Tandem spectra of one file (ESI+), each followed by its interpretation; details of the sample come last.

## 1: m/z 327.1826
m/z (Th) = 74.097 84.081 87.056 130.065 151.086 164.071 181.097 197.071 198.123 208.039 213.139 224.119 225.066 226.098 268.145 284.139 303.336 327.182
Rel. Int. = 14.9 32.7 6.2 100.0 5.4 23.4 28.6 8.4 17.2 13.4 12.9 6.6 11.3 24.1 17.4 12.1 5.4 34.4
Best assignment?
Low-mass fragments fit 130.065 C9H8N+, 87.056 C3H7N2O+, 84.081 C5H10N+. Commonly read as 130.065 (indole methylene), 84.081 (lysine or pipecolate immonium), though other structures fit. No confident formula. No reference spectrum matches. It comes off at 2.0 min.

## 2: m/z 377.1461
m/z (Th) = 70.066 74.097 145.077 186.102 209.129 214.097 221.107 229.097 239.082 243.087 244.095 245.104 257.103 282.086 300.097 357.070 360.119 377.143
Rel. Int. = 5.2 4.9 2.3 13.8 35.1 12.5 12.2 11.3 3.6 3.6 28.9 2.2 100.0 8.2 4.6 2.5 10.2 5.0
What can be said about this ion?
[M+H]+ of C17H20N4O6; best candidate, uncertain: Riboflavin, Cc1cc2nc3c(=O)[nH]c(=O)nc-3n(CC(O)C(O)C(O)CO)c2cc1C. Likely class: Pteridines and derivatives. It comes off at 2.0 min.
Possible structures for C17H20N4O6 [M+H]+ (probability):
Riboflavin, Cc1cc2nc3c(=O)[nH]c(=O)nc-3n(CC(O)C(O)C(O)CO)c2cc1C: 67%
Cc1cc(CC(O)C(O)C(O)CO)c2nc3[nH]c(=O)[nH]c(=O)c3nc2c1C: 7%
other: 26%
Assigned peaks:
70.066: C4H8N+
74.097: C4H12N+
186.102: C11H12N3+
209.129: C11H17N2O2+
214.097: C12H12N3O+
221.107: C15H13N2+
229.097: C13H13N2O2+
360.119: C17H18N3O6+ loss of NH3
377.143: precursor

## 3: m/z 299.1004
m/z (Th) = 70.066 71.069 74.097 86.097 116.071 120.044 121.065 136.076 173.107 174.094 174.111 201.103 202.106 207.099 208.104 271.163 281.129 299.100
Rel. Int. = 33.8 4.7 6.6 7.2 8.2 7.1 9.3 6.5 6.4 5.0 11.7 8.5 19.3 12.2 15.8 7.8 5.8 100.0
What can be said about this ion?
C14H16N2NaO4+; most likely C14H16N2O4 as [M+Na]+. No structure assigned. Another ion of the same compound would help confirm this. It comes off at 2.0 min.
Assigned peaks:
70.066: C4H8N+
74.097: C4H12N+
86.097: C5H12N+
116.071: C5H10NO2+
120.044: C7H6NO+
121.065: C8H9O+
136.076: C8H10NO+
173.107: C11H13N2+
201.103: C12H13N2O+ loss of C2H3NaO3
299.100: precursor

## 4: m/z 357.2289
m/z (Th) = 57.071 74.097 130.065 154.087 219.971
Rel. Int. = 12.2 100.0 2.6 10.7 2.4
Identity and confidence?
Tentative formulas, best first: C20H29N4O2+ (score 0.67, explains 64%). Top candidate: [M+H]+ of C20H28N4O2. If C20H29N4O2+: fragment formulas: 154.087 C8H12NO2+, 74.097 C4H12N+, 57.071 C4H9+. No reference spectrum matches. It comes off at 2.1 min.

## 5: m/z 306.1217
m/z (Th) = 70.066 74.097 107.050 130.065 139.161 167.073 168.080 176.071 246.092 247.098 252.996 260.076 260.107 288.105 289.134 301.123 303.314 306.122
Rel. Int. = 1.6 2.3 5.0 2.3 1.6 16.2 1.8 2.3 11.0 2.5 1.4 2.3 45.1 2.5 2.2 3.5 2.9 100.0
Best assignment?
Ion formula C16H17N3NaO2+; adduct and structure open. Another ion of the same compound would help confirm this. It comes off at 2.1 min.

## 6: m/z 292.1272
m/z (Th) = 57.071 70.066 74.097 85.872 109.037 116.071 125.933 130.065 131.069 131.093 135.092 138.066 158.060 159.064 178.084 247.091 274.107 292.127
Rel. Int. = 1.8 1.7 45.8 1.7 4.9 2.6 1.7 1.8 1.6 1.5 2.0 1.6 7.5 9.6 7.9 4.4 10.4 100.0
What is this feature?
Best ion formula, uncertain: C12H19N3NaO4+. It comes off at 2.1 min.
Possible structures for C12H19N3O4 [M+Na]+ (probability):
NC(=O)CC(N)C(=O)N1CC2CCCC2C1C(=O)O: 19%
other: 81%
Assigned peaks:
74.097: C4H12N+
109.037: C3H6N2NaO+
116.071: C5H10NO2+
135.092: C8H11N2+
158.060: C10H8NO+
159.064: C5H12NaO4+
178.084: C8H13NNaO2+
292.127: precursor

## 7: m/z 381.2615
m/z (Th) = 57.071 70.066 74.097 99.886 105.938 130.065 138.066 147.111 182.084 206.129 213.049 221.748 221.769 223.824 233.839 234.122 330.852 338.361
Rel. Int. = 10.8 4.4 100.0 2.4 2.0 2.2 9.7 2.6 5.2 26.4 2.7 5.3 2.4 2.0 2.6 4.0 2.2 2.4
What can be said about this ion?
Low-mass fragments fit 138.066 C6H8N3O+, 74.097 C4H12N+. Tentative formulas, best first: C18H33N6O3+ (score 0.19, explains 54%). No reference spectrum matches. It comes off at 2.1 min.

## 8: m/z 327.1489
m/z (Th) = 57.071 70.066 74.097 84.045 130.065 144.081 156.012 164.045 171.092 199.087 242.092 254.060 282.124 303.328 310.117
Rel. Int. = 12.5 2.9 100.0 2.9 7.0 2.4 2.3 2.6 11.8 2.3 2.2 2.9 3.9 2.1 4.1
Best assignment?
Low-mass fragments fit 171.092 C11H11N2+, 130.065 C9H8N+. No confident formula. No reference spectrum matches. It comes off at 2.1 min.

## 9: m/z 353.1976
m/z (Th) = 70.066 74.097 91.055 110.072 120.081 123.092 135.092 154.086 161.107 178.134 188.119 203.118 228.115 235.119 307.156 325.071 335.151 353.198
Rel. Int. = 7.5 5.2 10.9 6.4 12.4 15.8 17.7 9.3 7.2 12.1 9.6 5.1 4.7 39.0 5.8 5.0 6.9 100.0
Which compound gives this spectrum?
Best ion formula, uncertain: C20H25N4O2+. It comes off at 2.1 min.
Assigned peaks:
70.066: C4H8N+
74.097: C4H12N+
91.055: C7H7+
110.072: C5H8N3+
120.081: C8H10N+
123.092: C7H11N2+
135.092: C8H11N2+
154.086: C8H12NO2+
161.107: C10H13N2+
178.134: C10H16N3+
188.119: C11H14N3+
203.118: C12H15N2O+
228.115: C15H16O2+•
235.119: C11H15N4O2+
307.156: C18H19N4O+ loss of C2H6O
353.198: precursor

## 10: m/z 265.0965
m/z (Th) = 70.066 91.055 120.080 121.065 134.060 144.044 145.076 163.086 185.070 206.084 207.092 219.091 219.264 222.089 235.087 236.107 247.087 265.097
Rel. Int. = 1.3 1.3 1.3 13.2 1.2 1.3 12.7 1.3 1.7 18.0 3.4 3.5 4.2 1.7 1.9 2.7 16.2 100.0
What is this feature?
Best ion formula, uncertain: C16H13N2O2+. It comes off at 2.2 min.
Possible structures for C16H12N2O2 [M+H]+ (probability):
Perlolyrine, OCc1ccc(-c2nccc3c2[nH]c2ccccc23)o1: 46%
[2-(9H-pyrido[3,4-b]indol-1-yl)furan-3-yl]methanol, OCc1ccoc1-c1nccc2c1[nH]c1ccccc12: 6%
other: 48%
Assigned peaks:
91.055: C7H7+
121.065: C8H9O+
134.060: C8H8NO+
144.044: C9H6NO+
145.076: C9H9N2+
185.070: C11H9N2O+ loss of C5H4O
206.084: C14H10N2+•
207.092: C14H11N2+ loss of C2H2O2
219.091: C15H11N2+ loss of CH2O2
235.087: C15H11N2O+ loss of CH2O
247.087: C16H11N2O+ loss of H2O
265.097: precursor

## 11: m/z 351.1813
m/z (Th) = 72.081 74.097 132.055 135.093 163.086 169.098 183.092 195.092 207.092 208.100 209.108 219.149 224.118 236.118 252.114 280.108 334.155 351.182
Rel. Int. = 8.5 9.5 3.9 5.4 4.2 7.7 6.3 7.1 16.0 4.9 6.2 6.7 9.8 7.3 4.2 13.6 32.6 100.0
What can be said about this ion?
Best ion formula, uncertain: C20H23N4O2+. It comes off at 2.2 min.
Assigned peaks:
72.081: C4H10N+
74.097: C4H12N+
132.055: C7H6N3+
135.093: C8H11N2+
163.086: C9H11N2O+
169.098: C8H13N2O2+
183.092: C12H11N2+
195.092: C13H11N2+
207.092: C14H11N2+
208.100: C14H12N2+•
209.108: C14H13N2+
219.149: C13H19N2O+
224.118: C14H14N3+
236.118: C15H14N3+
252.114: C15H14N3O+ loss of C5H9NO
351.182: precursor

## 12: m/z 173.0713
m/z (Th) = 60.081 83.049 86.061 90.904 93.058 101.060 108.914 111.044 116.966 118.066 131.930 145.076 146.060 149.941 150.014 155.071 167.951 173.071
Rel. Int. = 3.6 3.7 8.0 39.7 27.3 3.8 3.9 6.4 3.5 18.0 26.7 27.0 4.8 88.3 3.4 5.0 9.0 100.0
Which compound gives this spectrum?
Best ion formula, uncertain: C10H9N2O+. The call may need more than this one scan. It comes off at 2.2 min.

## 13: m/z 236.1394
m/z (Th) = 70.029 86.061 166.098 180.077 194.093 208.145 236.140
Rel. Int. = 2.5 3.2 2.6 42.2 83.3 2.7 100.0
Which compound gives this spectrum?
Best ion formula, uncertain: C12H18N3O2+. It comes off at 2.2 min.
Assigned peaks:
180.077: C8H10N3O2+ loss of C4H8
194.093: C9H12N3O2+ loss of C3H6
236.140: precursor

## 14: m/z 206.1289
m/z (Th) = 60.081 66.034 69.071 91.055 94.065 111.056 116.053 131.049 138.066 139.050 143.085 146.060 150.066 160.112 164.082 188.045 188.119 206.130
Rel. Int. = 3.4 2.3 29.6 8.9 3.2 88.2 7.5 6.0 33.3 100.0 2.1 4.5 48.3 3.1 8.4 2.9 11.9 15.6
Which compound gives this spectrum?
C11H16N3O+; most likely C11H15N3O as [M+H]+. No structure assigned. It comes off at 2.2 min.
Possible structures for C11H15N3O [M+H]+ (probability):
5-methyl-N-[(E)-pent-3-enyl]pyrazine-2-carboxamide, CC=CCCNC(=O)c1cnc(C)cn1: 24%
N-(1-cyclopropylethyl)-5-methylpyrazine-2-carboxamide, Cc1cnc(C(=O)NC(C)C2CC2)cn1: 4%
other: 72%
Assigned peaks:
69.071: C5H9+
91.055: C7H7+
111.056: C5H7N2O+ loss of C6H9N
131.049: C9H7O+ loss of C2H9N3
138.066: C6H8N3O+ loss of C5H8
146.060: C9H8NO+ loss of C2H8N2
150.066: C7H8N3O+ loss of C4H8
164.082: C8H10N3O+ loss of C3H6
188.119: C11H14N3+ loss of H2O
206.130: precursor

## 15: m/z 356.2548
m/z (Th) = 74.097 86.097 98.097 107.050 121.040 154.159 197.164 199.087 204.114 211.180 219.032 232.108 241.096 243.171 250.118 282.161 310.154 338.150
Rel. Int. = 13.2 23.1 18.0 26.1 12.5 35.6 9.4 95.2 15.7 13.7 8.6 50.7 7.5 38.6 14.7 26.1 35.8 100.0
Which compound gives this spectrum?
Ion formula C18H34N3O4+; adduct and structure open. This scan alone may not settle the call. Some main peaks are unassigned, so the spectrum may be mixed. It comes off at 2.2 min.

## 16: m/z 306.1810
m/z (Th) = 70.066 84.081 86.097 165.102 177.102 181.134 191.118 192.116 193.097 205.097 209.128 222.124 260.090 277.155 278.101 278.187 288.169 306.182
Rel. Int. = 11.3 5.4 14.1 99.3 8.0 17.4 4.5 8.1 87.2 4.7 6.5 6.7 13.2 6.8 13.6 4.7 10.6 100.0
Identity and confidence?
Best ion formula, uncertain: C16H24N3O3+. It comes off at 2.3 min.
Assigned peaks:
70.066: C4H8N+
84.081: C5H10N+
86.097: C5H12N+
165.102: C9H13N2O+
177.102: C10H13N2O+
181.134: C10H17N2O+
191.118: C11H15N2O+
193.097: C10H13N2O2+
205.097: C11H13N2O2+
209.128: C11H17N2O2+ loss of C5H7NO
222.124: C11H16N3O2+ loss of C5H8O
277.155: C15H21N2O3+ loss of CH3N
278.187: C15H24N3O2+ loss of CO
306.182: precursor

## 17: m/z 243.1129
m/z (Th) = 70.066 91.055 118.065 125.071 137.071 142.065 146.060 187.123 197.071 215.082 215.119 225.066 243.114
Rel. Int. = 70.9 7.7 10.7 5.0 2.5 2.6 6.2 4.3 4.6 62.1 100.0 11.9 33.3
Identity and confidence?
C14H15N2O2+; most likely C14H14N2O2 as [M+H]+. No structure assigned. It comes off at 2.3 min.
Possible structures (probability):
O=C1NC(=Cc2ccccc2)C(=O)N2CCCC12 as [M+H]+: 47%
O=C1NC(C(O)c2ccccc2)C(=O)N2CCCC12 as [M+H-H2O]+: 4%
other: 49%
Assigned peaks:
70.066: C4H8N+
91.055: C7H7+
118.065: C8H8N+
125.071: C6H9N2O+
146.060: C9H8NO+ loss of C5H7NO
187.123: C12H15N2+ loss of C2O2
197.071: C12H9N2O+ loss of C2H6O
215.082: C12H11N2O2+ loss of C2H4
215.119: C13H15N2O+ loss of CO
243.114: precursor

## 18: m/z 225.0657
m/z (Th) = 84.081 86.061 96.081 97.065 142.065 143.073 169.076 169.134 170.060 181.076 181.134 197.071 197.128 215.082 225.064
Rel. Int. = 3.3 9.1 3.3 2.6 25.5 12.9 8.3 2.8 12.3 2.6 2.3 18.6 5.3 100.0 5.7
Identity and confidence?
Precursor loses CO to 197.071. Low-mass fragments fit 142.065 C10H8N+, 86.061 C4H8NO+. No confident formula. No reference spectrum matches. It comes off at 2.3 min.

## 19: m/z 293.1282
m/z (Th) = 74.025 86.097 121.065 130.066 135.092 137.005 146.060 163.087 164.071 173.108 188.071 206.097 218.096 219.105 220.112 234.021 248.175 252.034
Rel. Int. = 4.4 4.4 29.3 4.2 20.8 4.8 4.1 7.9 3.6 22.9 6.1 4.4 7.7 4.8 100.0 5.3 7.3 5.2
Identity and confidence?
Likely O=C(O)C1Cc2c([nH]c3ccccc23)C(c2ccccc2)N1 (C18H16N2O2, [M+H]+). It comes off at 2.3 min.
Possible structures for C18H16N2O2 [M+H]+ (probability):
O=C(O)C1Cc2c([nH]c3ccccc23)C(c2ccccc2)N1: 75%
other: 25%
Assigned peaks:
74.025: C2H4NO2+
121.065: C8H9O+
130.066: C9H8N+ indolylmethyl (quinolinium)
135.092: C8H11N2+
146.060: C9H8NO+
163.087: C9H11N2O+
173.108: C11H13N2+
188.071: C11H10NO2+
206.097: C15H12N+ loss of C3H5NO2
218.096: C16H12N+ loss of C2H5NO2
220.112: C16H14N+ loss of C2H3NO2

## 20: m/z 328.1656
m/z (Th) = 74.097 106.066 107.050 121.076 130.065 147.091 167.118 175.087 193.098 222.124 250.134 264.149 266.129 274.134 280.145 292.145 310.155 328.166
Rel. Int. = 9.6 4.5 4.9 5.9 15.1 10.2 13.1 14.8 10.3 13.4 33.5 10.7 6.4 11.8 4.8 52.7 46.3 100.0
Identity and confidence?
C18H22N3O3+; most likely C18H21N3O3 as [M+H]+. No structure assigned. It comes off at 2.3 min.
Assigned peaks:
74.097: C4H12N+
106.066: C7H8N+
107.050: C7H7O+
121.076: C7H9N2+
130.065: C9H8N+
147.091: C9H11N2+
167.118: C9H15N2O+
175.087: C10H11N2O+
193.098: C10H13N2O2+
222.124: C11H16N3O2+
250.134: C16H16N3+ loss of C2H6O3
264.149: C17H18N3+ loss of CH2O2 + H2O
266.129: C16H16N3O+ loss of C2H6O2
274.134: C18H16N3+ loss of 3 H2O
280.145: C17H18N3O+ loss of CH4O2
292.145: C18H18N3O+ loss of 2 H2O
310.155: C18H20N3O2+ loss of H2O
328.166: precursor

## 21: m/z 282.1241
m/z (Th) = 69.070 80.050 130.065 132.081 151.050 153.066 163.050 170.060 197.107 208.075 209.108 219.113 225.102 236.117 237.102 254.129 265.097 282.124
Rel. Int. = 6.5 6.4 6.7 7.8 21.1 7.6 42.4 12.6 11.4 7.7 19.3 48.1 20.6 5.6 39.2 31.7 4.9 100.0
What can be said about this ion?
Ion formula C16H16N3O2+; adduct and structure open. It comes off at 2.3 min.
Assigned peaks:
69.070: C5H9+
80.050: C5H6N+
130.065: C9H8N+
132.081: C9H10N+
151.050: C7H7N2O2+
153.066: C7H9N2O2+
163.050: C8H7N2O2+
170.060: C11H8NO+
197.107: C13H13N2+ loss of C3H3NO2
209.108: C14H13N2+ loss of C2H3NO2
225.102: C14H13N2O+ loss of C2H3NO
254.129: C15H16N3O+ loss of CO
265.097: C16H13N2O2+ loss of NH3
282.124: precursor

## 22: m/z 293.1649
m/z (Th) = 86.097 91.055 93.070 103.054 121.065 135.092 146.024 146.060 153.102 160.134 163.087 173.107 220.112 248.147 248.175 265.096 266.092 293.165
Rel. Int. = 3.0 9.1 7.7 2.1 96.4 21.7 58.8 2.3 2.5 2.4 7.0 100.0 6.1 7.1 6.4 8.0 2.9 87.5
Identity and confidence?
Best ion formula, uncertain: C19H21N2O+. It comes off at 2.3 min.
Assigned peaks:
91.055: C7H7+
93.070: C7H9+
121.065: C8H9O+
135.092: C8H11N2+
163.087: C9H11N2O+
173.107: C11H13N2+
220.112: C16H14N+ loss of C3H7NO
293.165: precursor

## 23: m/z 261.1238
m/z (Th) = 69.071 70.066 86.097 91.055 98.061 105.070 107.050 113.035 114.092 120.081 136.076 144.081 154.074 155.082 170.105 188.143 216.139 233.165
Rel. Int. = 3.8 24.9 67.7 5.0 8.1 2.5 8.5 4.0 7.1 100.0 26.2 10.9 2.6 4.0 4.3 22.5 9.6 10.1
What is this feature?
[M+H]+ of C14H16N2O3; probably cyclo(tyrosyl-prolyl), O=C1NC(Cc2ccc(O)cc2)C(=O)N2CCCC12 or a near isomer. It comes off at 2.3 min.
Possible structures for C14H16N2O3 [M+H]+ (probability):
cyclo(tyrosyl-prolyl), O=C1NC(Cc2ccc(O)cc2)C(=O)N2CCCC12: 88%
O=C1NC2CCCN(C2=O)C1Cc1ccc(O)cc1: 6%
other: 6%
Assigned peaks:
70.066: C4H8N+
86.097: C5H12N+
91.055: C7H7+
98.061: C5H8NO+
107.050: C7H7O+
113.035: C4H5N2O2+
114.092: C6H12NO+
120.081: C8H10N+
136.076: C8H10NO+
144.081: C10H10N+

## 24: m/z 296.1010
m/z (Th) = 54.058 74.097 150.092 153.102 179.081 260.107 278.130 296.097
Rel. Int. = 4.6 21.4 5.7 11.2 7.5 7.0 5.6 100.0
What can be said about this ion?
Low-mass fragments fit 150.092 C9H12NO+, 74.097 C4H12N+. No confident formula. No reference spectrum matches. It comes off at 2.4 min.

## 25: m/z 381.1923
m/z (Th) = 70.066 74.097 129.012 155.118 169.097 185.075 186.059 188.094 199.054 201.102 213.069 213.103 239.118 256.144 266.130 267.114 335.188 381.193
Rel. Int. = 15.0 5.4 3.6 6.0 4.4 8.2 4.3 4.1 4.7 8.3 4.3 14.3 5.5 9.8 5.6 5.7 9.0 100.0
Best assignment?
C21H25N4O3+; most likely C21H24N4O3 as [M+H]+. No structure assigned. It comes off at 2.4 min.
Assigned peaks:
70.066: C4H8N+
74.097: C4H12N+
155.118: C8H15N2O+
169.097: C8H13N2O2+
188.094: C11H12N2O+•
201.102: C12H13N2O+
213.103: C13H13N2O+
239.118: C15H15N2O+
256.144: C15H18N3O+
266.130: C16H16N3O+
267.114: C16H15N2O2+
335.188: C20H23N4O+ loss of CH2O2
381.193: precursor

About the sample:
Source: Bacillus subtilis
Sample: treatment: asulam
Project: ChemProp2-Xenobiotic Metabolism
